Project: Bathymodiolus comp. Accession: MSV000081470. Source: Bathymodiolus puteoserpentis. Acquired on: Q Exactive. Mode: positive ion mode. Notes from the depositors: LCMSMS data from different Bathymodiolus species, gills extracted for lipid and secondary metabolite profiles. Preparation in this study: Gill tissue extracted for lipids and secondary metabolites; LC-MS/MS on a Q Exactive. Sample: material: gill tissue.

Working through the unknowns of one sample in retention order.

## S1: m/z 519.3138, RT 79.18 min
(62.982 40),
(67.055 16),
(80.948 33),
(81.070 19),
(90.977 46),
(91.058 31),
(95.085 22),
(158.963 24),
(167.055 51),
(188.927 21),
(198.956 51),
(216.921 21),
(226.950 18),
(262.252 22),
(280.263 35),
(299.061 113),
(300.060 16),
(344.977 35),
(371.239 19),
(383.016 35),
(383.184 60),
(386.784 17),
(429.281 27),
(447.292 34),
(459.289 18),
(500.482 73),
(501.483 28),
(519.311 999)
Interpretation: Fragments with one fitting formula: 95.085 C7H11+, 81.070 C6H9+, 67.055 C5H7+.

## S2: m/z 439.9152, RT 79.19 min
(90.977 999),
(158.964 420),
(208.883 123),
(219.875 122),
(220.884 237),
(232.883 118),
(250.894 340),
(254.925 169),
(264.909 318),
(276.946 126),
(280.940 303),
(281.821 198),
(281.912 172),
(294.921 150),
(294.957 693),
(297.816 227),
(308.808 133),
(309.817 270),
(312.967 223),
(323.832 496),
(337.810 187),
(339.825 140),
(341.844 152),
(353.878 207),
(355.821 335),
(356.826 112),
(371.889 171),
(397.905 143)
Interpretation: Likely inorganic or metal-containing ion. (p = 0.80)

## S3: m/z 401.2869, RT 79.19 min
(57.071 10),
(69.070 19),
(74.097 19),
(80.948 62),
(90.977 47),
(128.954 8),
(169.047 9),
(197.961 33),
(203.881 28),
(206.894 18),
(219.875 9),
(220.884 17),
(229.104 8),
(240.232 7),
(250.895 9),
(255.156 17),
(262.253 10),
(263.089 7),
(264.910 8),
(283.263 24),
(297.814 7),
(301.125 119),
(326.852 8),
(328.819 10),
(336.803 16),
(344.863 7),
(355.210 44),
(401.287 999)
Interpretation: Best ion formula, uncertain: C18H37N6O4+. This spectrum alone may not be enough to confirm it.
